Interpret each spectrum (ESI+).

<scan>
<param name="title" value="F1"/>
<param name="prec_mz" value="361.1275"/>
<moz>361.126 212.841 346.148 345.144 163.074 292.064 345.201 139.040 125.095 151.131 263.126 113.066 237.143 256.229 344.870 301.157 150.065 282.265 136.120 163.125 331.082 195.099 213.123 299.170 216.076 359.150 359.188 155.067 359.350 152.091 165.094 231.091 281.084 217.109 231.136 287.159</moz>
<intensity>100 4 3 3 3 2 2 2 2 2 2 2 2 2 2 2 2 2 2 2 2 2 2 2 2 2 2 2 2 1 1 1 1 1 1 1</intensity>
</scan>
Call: Tentative composition C14H26KO8+. Another ion of the same compound would help confirm this. It comes off at 42 s.

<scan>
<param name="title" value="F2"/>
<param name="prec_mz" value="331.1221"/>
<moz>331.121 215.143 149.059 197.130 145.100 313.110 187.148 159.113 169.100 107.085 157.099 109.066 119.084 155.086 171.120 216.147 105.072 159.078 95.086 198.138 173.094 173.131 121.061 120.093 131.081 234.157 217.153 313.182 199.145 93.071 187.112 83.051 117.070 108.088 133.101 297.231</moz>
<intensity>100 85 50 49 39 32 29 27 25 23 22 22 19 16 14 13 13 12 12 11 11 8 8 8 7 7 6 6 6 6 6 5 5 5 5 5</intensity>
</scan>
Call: Mass differences fit H2O to 313.110. Small ions: 155.086 C12H11+, 133.101 C10H13+, 117.070 C9H9+, 107.085 C8H11+. Formula: undetermined. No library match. It comes off at 55 s.

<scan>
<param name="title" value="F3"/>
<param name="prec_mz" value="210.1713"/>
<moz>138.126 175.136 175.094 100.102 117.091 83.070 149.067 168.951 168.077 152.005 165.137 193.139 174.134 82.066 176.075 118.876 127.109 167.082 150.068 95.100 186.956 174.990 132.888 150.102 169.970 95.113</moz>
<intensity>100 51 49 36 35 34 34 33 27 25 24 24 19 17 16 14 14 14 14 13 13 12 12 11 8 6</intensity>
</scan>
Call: Small ions: 165.137 C10H17N2+. Formula: undetermined. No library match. It comes off at 77 s.

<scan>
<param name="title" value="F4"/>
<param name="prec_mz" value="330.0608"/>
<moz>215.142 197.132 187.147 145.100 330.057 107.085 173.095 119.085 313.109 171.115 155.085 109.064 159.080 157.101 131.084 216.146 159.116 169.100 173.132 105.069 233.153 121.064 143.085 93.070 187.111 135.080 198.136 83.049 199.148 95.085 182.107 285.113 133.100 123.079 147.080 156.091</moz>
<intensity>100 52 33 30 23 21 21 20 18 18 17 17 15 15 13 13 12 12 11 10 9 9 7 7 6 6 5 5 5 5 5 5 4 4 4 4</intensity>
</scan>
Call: Small ions: 169.100 C13H13+, 131.084 C10H11+, 119.085 C9H11+, 107.085 C8H11+, 105.069 C8H9+, 95.085 C7H11+, 93.070 C7H9+, 83.049 C5H7O+. Formula: undetermined. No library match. It comes off at 27 s.

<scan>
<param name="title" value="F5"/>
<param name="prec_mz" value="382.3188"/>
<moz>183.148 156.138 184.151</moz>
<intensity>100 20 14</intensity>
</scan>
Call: Formula: undetermined. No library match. It comes off at 38 s.

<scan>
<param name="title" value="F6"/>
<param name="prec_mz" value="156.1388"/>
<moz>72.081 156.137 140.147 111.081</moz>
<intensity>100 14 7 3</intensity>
<ann>"C4H10N+" "C9H18NO+ precursor" "" ""</ann>
</scan>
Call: Tentative composition C9H18NO+. This scan alone may not settle the call. Estimated probability 0.75. It comes off at 34 s.

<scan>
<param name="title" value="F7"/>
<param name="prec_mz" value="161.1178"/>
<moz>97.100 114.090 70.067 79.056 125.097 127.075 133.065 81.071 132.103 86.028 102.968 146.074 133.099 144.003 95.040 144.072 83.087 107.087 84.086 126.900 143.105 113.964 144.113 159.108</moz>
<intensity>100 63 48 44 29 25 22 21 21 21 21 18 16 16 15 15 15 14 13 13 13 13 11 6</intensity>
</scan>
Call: Ion C8H17O3+, likely [M+H]+ of C8H16O3; structure open. It comes off at 31 s.

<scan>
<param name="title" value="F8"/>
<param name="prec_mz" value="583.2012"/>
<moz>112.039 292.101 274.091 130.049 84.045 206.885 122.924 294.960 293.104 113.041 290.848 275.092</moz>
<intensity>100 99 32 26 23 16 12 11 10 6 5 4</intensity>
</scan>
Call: Possibly a dimer of the ion at 292.101. Small ions: 130.049 C5H8NO3+, 112.039 C5H6NO2+, 84.045 C4H6NO+. Formula: undetermined. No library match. It comes off at 26 s.

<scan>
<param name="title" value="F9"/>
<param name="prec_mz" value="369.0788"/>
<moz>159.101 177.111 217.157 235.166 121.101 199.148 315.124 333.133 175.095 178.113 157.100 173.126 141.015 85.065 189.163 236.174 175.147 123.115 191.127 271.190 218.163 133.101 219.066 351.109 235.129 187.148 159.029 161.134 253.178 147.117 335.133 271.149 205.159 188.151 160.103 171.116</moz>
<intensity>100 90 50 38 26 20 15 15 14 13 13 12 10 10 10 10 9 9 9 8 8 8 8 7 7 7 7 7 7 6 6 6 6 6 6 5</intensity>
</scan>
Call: Small ions: 157.100 C12H13+, 133.101 C10H13+, 85.065 C5H9O+. Formula: undetermined. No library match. It comes off at 32 s.

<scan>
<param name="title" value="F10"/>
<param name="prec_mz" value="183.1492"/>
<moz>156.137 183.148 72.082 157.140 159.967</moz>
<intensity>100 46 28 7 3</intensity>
<ann>"C9H18NO+" "C10H19N2O+ precursor" "" "" ""</ann>
</scan>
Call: Ion C10H19N2O+, likely [M+H]+ of C10H18N2O; structure open. This scan alone may not settle the call. Estimated probability 0.84. It comes off at 81 s.
Ranked candidates: N-(1-cyano-2-methylpropyl)-3-methylbutanamide, CC(C)CC(=O)NC(C#N)C(C)C as [M+H]+, p=0.07; Valrocemide, CCCC(CCC)C(=O)NCC(N)=O as [M+H-H2O]+, p=0.03; N-(1-cyano-2-methylpropyl)-2,2-dimethylpropanamide, CC(C)C(C#N)NC(=O)C(C)(C)C as [M+H]+, p=0.03; not listed, p=0.87

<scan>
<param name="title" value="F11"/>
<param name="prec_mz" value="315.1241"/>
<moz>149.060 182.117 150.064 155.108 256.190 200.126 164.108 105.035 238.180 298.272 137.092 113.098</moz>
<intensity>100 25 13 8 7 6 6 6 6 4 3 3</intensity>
<ann>"C9H9O2+" "" "" "" "" "" "" "" "" "" "" ""</ann>
</scan>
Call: Ion C18H19O5+, likely [M+H]+ of C18H18O5; structure open. This scan alone may not settle the call. Estimated probability 0.74. It comes off at 136 s.

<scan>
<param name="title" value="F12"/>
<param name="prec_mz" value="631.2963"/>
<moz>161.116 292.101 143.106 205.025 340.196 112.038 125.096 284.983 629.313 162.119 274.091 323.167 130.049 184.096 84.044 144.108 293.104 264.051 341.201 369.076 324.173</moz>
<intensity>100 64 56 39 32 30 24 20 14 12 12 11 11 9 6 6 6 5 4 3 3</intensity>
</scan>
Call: Small ions: 143.106 C8H15O2+, 130.049 C5H8NO3+, 112.038 C5H6NO2+, 84.044 C4H6NO+. Formula: undetermined. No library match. It comes off at 28 s.

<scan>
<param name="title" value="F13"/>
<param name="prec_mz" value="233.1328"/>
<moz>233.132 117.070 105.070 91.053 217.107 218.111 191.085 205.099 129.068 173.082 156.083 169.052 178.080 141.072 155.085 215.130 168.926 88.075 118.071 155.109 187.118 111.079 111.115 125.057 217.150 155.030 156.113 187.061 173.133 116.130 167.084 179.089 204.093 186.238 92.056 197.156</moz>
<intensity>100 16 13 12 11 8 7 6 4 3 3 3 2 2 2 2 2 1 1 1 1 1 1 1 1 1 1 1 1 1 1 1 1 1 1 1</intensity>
<ann>"C18H17+ precursor" "C9H9+" "C8H9+" "C7H7+" "" "" "C15H11+" "C16H13+" "" "" "" "" "" "" "C12H11+" "" "" "" "" "" "" "" "" "" "" "" "" "" "" "" "C13H11+" "" "" "" "" ""</ann>
</scan>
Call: Tentative composition C18H17+. This scan alone may not settle the call. Estimated probability 0.85. It comes off at 41 s.

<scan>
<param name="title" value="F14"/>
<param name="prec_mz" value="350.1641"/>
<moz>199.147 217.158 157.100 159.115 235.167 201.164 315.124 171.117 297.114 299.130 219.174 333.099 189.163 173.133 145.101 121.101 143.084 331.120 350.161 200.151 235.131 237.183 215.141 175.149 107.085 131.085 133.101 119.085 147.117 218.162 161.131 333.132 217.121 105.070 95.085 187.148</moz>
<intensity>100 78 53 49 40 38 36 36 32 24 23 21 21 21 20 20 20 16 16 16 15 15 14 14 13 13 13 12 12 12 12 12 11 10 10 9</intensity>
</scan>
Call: Ion C15H28NO6S+, likely [M+NH4]+ of C15H24O6S; structure open. It comes off at 22 s.

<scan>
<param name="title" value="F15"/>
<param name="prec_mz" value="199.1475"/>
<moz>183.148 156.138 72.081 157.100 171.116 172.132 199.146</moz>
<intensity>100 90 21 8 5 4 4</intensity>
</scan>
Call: Tentative composition C15H19+. The call may need more than this one scan. Much of the strong signal is not assigned to this ion. It comes off at 34 s.

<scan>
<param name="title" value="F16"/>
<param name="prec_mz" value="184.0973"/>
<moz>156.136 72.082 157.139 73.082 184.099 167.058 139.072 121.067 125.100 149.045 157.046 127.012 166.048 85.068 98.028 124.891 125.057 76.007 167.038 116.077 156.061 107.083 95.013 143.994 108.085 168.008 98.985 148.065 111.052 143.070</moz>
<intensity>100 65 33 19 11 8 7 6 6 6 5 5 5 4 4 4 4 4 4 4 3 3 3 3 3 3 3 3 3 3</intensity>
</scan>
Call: Tentative composition C9H14NO3+. The call may need more than this one scan. Much of the strong signal is not assigned to this ion. It comes off at 31 s.

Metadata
Sample origin: Euphorbia hirta
Acquired on: Maxis II q-TOF
Preparation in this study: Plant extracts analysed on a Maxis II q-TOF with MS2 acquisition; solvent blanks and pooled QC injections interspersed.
Sample metadata: material: stem
Study: Various plant parts
MassIVE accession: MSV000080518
